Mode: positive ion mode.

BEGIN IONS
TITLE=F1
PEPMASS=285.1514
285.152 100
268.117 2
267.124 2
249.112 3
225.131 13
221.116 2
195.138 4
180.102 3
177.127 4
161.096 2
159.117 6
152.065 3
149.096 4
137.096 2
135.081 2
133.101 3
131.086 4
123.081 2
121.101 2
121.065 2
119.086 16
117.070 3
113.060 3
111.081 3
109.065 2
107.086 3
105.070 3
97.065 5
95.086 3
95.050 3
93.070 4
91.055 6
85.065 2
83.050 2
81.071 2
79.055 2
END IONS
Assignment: Neutral losses: C2H4O2 to 225.131. Main product ions: 225.131 C13H21OS+, 159.117 C12H15+, 119.086 C9H11+, 97.065 C6H9O+, 93.070 C7H9+, 91.055 C7H7+. Best ion formula, uncertain: C15H25O3S+. Eluted at 228 s.

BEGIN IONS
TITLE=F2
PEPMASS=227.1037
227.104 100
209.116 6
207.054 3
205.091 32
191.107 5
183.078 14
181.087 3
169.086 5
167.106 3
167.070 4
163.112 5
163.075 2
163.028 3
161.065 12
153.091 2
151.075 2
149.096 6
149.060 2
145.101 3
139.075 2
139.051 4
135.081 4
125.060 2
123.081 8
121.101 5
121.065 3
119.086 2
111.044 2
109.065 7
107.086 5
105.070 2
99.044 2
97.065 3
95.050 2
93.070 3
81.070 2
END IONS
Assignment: Fragments with one fitting formula: 149.096 C10H13O+, 109.065 C7H9O+, 107.086 C8H11+. Eluted at 231 s.

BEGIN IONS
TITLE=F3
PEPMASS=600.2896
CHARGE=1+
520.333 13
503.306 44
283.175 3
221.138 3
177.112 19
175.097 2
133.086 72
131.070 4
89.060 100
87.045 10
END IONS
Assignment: [M+NH4]+ of C22H46O15S; best candidate, uncertain: O=S(=O)(O)OCCOCCOCCOCCOCCOCCOCCOCCOCCOCCOCCO. Eluted at 231 s.
Possible structures for C22H46O15S [M+NH4]+ (probability): O=S(=O)(O)OCCOCCOCCOCCOCCOCCOCCOCCOCCOCCOCCO, p=0.67; none of these, p=0.33

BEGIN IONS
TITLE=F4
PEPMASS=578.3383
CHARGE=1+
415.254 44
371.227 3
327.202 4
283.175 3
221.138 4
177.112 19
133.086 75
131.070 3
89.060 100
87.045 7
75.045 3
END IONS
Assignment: Peaks explained: 177.112 C8H17O4+, 89.060 C4H9O2+. Best ion formula, uncertain: C24H52NO14+. Class: Organooxygen compounds. Eluted at 235 s.

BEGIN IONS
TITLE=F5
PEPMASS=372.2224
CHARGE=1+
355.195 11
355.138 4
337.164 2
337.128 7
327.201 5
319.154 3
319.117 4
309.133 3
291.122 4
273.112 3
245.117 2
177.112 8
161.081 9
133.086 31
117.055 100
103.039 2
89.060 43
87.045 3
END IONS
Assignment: Likely COC(=O)COCCOCCOCCOCCOCCOCCO (C15H30O9, [M+NH4]+). Class: Carboxylic acids and derivatives. Eluted at 235 s.
Possible structures for C15H30O9 [M+NH4]+ (probability): COC(=O)COCCOCCOCCOCCOCCOCCO, p=0.72; O=C(O)CCOCCOCCOCCOCCOCCOCCO, p=0.05; none of these, p=0.23

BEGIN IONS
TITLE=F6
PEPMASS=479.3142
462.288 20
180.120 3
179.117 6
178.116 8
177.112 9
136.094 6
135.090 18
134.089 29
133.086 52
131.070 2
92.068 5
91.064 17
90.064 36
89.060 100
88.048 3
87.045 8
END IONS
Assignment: Fragments with one fitting formula: 89.060 C4H9O2+, 87.045 C4H7O2+. Possible markers: 89.060 (polyethylene glycol unit). Eluted at 239 s.

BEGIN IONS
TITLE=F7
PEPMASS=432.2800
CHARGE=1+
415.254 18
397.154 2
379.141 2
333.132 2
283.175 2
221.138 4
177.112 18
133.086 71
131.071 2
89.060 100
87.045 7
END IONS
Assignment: [M+NH4]+ of C18H38O10; best candidate, uncertain: Nonaethylene glycol, OCCOCCOCCOCCOCCOCCOCCOCCOCCO. Class: Organooxygen compounds. Eluted at 242 s.
Possible structures for C18H38O10 [M+NH4]+ (probability): Nonaethylene glycol, OCCOCCOCCOCCOCCOCCOCCOCCOCCO, p=0.56; none of these, p=0.44

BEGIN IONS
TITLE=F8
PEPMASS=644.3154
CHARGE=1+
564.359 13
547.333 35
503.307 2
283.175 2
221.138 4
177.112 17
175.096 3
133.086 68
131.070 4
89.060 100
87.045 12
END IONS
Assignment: [M+NH4]+ of C24H50O16S; best candidate, uncertain: O=S(=O)(O)OCCOCCOCCOCCOCCOCCOCCOCCOCCOCCOCCOCCO. Eluted at 243 s.
Possible structures for C24H50O16S [M+NH4]+ (probability): O=S(=O)(O)OCCOCCOCCOCCOCCOCCOCCOCCOCCOCCOCCOCCO, p=0.64; none of these, p=0.36

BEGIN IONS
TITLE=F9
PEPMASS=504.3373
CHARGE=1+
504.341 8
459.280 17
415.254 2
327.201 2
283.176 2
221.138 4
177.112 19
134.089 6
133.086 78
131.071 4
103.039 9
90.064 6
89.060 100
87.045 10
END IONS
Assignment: Neutral losses: C2H7N to 459.280. Fragment formulas: 177.112 C8H17O4+, 103.039 C4H7O3+, 89.060 C4H9O2+, 87.045 C4H7O2+. [M+NH4]+ of C22H46O11; best candidate, uncertain: CCOCCOCCOCCOCCOCCOCCOCCOCCOCCOCCO. Eluted at 244 s.
Possible structures for C22H46O11 [M+NH4]+ (probability): CCOCCOCCOCCOCCOCCOCCOCCOCCOCCOCCO, p=0.64; OCCOCCOCCOCCOCCCCOCCOCCOCCOCCOCCO, p=0.03; none of these, p=0.33

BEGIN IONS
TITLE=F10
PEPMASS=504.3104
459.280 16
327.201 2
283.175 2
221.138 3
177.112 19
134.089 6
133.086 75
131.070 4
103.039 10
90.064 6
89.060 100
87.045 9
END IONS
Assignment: Likely undecaethylene glycol, OCCOCCOCCOCCOCCOCCOCCOCCOCCOCCOCCO (C22H46O12, [M+H]+). Class: Organooxygen compounds. The selected precursor is its M+1 isotope peak. Eluted at 244 s.

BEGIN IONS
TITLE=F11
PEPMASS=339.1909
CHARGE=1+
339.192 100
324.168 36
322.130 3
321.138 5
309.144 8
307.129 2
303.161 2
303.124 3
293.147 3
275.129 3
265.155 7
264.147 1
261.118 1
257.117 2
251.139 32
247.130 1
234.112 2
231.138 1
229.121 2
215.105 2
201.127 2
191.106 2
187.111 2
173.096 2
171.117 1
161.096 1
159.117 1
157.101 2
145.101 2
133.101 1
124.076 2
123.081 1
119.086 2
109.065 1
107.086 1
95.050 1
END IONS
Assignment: Best ion formula, uncertain: C17H27N2O5+. A better scan would help confirm this. Eluted at 246 s.

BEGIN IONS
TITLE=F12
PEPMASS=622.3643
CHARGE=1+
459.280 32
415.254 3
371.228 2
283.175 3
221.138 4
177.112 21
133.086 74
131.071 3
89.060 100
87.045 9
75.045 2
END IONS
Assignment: Peaks explained: 221.138 C10H21O5+, 177.112 C8H17O4+, 89.060 C4H9O2+, 87.045 C4H7O2+. Ion C26H56NO15+, likely [M+NH4]+ of C26H52O15; structure open. Eluted at 247 s.
Possible structures for C26H52O15 [M+NH4]+ (probability): CC1OC(OCCOCCOCCOCCOCCOCCOCCOCCOCCOCCO)C(O)C(O)C1O (in silico), p=0.10; OCCOCCOCCOCCOCCOCCOCCOCCOCCOCCOC1CC(O)C(O)C(CO)O1 (in silico), p=0.03; none of these, p=0.87

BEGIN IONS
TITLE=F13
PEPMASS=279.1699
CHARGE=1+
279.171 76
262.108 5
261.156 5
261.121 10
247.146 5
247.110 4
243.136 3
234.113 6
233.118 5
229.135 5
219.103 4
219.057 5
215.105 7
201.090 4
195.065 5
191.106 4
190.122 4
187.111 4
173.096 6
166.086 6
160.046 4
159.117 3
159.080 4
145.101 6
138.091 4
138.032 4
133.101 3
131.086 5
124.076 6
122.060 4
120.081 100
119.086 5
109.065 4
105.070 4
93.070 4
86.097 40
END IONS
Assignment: Tentatively H-Phe-Leu-OH, CC(C)CC(NC(=O)C(N)Cc1ccccc1)C(=O)O or a related isomer (C15H22N2O3, [M+H]+). Class: Carboxylic acids and derivatives. Eluted at 250 s.

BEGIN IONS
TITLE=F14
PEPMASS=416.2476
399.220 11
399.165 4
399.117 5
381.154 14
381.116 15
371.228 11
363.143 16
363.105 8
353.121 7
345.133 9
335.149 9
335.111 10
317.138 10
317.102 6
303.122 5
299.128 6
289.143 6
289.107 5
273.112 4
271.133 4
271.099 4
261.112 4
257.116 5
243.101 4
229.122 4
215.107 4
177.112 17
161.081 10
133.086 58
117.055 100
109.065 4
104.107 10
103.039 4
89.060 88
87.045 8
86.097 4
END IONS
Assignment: Neutral losses: CH3NO to 371.228. Tentatively COC(=O)COCCOCCOCCOCCOCCOCCOCCO or a related isomer (C17H34O10, [M+NH4]+). Class: Carboxylic acids and derivatives. Eluted at 250 s.
Possible structures for C17H34O10 [M+NH4]+ (probability): COC(=O)COCCOCCOCCOCCOCCOCCOCCO, p=0.38; none of these, p=0.62

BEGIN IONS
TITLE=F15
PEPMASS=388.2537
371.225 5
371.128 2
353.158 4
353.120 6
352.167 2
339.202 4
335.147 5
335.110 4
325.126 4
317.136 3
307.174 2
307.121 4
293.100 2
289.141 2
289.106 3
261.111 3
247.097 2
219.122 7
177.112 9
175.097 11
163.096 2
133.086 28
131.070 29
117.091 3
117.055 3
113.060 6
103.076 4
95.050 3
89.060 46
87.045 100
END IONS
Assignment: Main product ions: 177.112 C8H17O4+, 175.097 C8H15O4+, 131.070 C6H11O3+, 113.060 C6H9O2+, 89.060 C4H9O2+, 87.045 C4H7O2+. Tentatively COC(COCCOCCOCCOCCOCCOCCO)OC or a related isomer (C16H34O9, [M+NH4]+). Class: Organooxygen compounds. Eluted at 254 s.
Possible structures for C16H34O9 [M+NH4]+ (probability): Octaethylene glycol, OCCOCCOCCOCCOCCOCCOCCOCCO, p=0.30; COC(COCCOCCOCCOCCOCCOCCO)OC, p=0.15; none of these, p=0.55

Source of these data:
Source given for the study: environmental samples
Instrument: Q Exactive
Run details: extract: PPL solid-phase extraction; material: seawater dissolved organic matter
Data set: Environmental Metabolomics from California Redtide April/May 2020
